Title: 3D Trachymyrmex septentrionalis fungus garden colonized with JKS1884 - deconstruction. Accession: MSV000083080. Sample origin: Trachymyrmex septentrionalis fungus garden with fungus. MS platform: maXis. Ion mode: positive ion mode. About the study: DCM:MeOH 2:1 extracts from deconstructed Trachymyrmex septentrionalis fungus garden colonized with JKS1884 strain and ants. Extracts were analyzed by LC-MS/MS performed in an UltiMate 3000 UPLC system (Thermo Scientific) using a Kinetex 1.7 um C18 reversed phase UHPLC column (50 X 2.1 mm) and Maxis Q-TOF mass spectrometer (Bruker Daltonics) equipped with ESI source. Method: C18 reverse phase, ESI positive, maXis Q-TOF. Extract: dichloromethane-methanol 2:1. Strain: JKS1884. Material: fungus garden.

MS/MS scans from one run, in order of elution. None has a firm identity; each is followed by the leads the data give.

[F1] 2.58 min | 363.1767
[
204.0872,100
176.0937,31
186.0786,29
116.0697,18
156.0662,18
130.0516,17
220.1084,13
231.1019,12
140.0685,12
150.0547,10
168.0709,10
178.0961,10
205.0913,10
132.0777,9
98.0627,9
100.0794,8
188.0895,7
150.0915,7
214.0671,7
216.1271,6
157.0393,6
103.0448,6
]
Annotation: Ion formula probably C15H27N2O8+. This scan alone may not settle the call. Estimated probability 0.81.
Assigned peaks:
- 150.0547 = C8H8NO2+
- 150.0915 = C9H12NO+
- 156.0662 = C7H10NO3+
- 157.0393 = C9H5N2O+
- 186.0786 = C11H10N2O+•
- 204.0872 = C8H14NO5+
- 231.1019 = C14H15O3+

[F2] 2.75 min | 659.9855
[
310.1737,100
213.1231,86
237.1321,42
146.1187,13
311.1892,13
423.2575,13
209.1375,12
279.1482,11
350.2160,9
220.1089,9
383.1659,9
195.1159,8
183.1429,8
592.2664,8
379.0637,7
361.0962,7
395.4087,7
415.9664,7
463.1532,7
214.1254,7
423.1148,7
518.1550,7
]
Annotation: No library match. Formula: undetermined. Low-mass fragments fit 146.1187 C7H16NO2+.

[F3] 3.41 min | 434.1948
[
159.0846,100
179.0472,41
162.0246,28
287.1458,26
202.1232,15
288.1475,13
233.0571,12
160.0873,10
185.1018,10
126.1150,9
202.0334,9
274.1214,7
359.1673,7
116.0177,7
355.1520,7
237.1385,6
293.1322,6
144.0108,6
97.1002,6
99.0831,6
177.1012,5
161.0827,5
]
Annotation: C18H32N3O7S+; most likely C18H31N3O7S as [M+H]+. No structure assigned. This scan alone may not settle the call. Estimated probability 0.92.
Assigned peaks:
- 144.0108 = C5H6NO2S+
- 159.0846 = C8H15OS+
- 162.0246 = C8H6N2S+•
- 202.0334 = C11H8NOS+
- 202.1232 = C13H16NO+
- 233.0571 = C11H9N2O4+
- 237.1385 = C16H17N2+
- 274.1214 = C11H20N3O3S+
- 287.1458 = C16H21N3S+•
- 288.1475 = C16H20N2O3+•
- 293.1322 = C15H21N2O2S+
Structure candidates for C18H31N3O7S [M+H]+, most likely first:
- 18% CCCCCC(=O)CCSCC(NC(=O)CCC(N)C(=O)O)C(=O)NCC(=O)O (in silico)
- 82% something else

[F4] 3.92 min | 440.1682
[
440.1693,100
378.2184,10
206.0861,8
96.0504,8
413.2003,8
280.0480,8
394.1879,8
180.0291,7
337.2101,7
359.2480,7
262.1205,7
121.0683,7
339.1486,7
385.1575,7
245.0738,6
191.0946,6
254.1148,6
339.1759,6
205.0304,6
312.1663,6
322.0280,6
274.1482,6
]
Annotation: Ion formula C22H27NNaO7+; adduct and structure open. Another ion of the same compound would help confirm this.

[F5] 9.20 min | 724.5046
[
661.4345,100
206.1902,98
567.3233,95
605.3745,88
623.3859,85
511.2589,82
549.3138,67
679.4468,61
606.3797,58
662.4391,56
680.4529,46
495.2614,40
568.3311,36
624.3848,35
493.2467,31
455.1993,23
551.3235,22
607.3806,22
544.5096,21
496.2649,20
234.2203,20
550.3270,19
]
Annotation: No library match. Formula: undetermined. Precursor loses C2H7N to 679.4468.

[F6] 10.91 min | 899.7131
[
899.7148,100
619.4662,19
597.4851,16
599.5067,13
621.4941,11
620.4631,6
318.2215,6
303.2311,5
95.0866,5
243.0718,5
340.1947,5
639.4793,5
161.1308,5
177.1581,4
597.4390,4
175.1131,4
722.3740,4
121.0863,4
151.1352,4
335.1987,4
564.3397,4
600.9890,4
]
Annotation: Ion formula probably C59H95O6+.

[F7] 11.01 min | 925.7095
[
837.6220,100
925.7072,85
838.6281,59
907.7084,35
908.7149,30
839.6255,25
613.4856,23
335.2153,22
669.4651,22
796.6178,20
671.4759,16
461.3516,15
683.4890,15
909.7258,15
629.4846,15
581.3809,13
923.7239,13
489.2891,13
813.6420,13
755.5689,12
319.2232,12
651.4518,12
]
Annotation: Ion formula probably C55H98NaO9+.
